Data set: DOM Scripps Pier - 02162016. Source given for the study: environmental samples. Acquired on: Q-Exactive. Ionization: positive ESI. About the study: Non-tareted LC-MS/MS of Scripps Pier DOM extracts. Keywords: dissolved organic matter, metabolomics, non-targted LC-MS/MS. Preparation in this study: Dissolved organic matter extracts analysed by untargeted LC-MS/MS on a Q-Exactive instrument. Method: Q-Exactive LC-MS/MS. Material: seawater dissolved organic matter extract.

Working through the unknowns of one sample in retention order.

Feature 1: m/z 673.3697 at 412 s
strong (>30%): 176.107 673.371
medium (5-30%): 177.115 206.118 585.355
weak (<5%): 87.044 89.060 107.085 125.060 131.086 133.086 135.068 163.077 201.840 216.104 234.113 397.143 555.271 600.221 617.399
Candidate ion formulas, none certain: C36H53N2O10+ 0.22.

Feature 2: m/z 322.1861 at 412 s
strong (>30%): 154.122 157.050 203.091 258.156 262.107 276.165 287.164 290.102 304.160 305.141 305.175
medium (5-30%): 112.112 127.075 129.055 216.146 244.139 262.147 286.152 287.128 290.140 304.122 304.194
Ion formula probably C14H28NO7+. A better scan would help confirm this.

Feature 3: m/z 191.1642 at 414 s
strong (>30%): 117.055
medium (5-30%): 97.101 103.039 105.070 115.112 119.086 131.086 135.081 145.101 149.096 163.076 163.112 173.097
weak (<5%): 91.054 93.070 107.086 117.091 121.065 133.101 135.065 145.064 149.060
Ion formula probably C10H23O3+. Some main peaks are unassigned, so the spectrum may be mixed.

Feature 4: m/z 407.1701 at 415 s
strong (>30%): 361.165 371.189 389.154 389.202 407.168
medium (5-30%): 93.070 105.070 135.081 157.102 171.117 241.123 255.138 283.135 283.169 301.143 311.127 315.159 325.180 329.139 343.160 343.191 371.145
Likely formula C21H26O8 ([M+H]+, ion C21H27O8+). A better scan would help confirm this. (p = 0.72).
Peaks:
- 93.070 C7H9+
- 105.070 C8H9+
- 135.081 C9H11O+
- 157.102 C12H13+
- 171.117 C13H15+
- 241.123 C16H17O2+
- 255.138 C17H19O2+
- 283.169 C19H23O2+
- 301.143 C18H21O4+
- 311.127 C19H19O4+
- 315.159 C19H23O4+
- 329.139 C19H21O5+
- 361.165 C20H25O6+
- 407.168 precursor

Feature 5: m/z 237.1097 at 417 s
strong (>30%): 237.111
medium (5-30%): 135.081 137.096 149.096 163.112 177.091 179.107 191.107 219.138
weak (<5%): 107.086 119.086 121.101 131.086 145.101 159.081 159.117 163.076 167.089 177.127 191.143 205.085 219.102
Likely formula C11H18O4 ([M+Na]+, ion C11H18NaO4+). This ion alone may not settle the call. (p = 0.86).
Peaks:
- 107.086 C8H11+
- 119.086 C9H11+
- 121.101 C9H13+
- 131.086 C10H11+
- 135.081 C9H11O+
- 137.096 C9H13O+
- 145.101 C11H13+
- 149.096 C10H13O+
- 159.081 C11H11O+
- 163.076 C10H11O2+
- 163.112 C11H15O+
- 177.091 C11H13O2+
- 179.107 C11H15O2+
- 237.111 precursor

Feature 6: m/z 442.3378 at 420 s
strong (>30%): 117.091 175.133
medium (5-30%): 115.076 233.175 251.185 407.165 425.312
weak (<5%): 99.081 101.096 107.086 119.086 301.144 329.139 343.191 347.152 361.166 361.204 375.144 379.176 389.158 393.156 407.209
[M+NH4]+ of C21H44O8, probably PPG (7), CC(O)COC(C)COC(C)COC(C)COC(C)COC(C)COC(C)CO. Class: Organooxygen compounds. (p = 0.73).
Structure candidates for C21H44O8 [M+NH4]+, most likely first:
- 73% PPG (7), CC(O)COC(C)COC(C)COC(C)COC(C)COC(C)COC(C)CO
- 4% CC(O)COCC(C)OCC(C)OCC(C)OCC(C)OCC(C)OCC(C)O
- 23% none of these
Peaks:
- 99.081 C6H11O+
- 115.076 C6H11O2+
- 117.091 C6H13O2+
- 175.133 C9H19O3+
- 233.175 C12H25O4+
- 251.185 C12H27O5+
- 425.312 C21H45O8+

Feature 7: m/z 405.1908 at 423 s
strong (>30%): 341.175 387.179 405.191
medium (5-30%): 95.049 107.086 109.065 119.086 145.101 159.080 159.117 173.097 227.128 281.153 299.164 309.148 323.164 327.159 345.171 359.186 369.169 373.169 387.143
Likely formula C22H28O7 ([M+H]+, ion C22H29O7+). (p = 0.82).
Peaks:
- 95.049 C6H7O+
- 107.086 C8H11+
- 109.065 C7H9O+
- 119.086 C9H11+
- 145.101 C11H13+
- 159.080 C11H11O+
- 159.117 C12H15+
- 173.097 C12H13O+
- 227.128 C12H19O4+
- 281.153 C19H21O2+
- 299.164 C19H23O3+
- 309.148 C20H21O3+
- 323.164 C21H23O3+
- 327.159 C20H23O4+
- 341.175 C21H25O4+
- 345.171 C20H25O5+
- 359.186 C21H27O5+
- 369.169 C22H25O5+
- 405.191 precursor

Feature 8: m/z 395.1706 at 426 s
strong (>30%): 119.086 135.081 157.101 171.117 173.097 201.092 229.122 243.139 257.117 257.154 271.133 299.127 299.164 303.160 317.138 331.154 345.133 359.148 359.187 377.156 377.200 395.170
Likely formula C20H26O8 ([M+H]+, ion C20H27O8+). (p = 0.94).
Peaks:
- 119.086 C9H11+
- 135.081 C9H11O+
- 157.101 C12H13+
- 171.117 C13H15+
- 173.097 C12H13O+
- 201.092 C13H13O2+
- 229.122 C15H17O2+
- 243.139 C16H19O2+
- 257.117 C16H17O3+
- 257.154 C17H21O2+
- 271.133 C17H19O3+
- 299.127 C18H19O4+
- 299.164 C19H23O3+
- 303.160 C18H23O4+
- 317.138 C18H21O5+
- 331.154 C19H23O5+
- 345.133 C19H21O6+
- 395.170 precursor
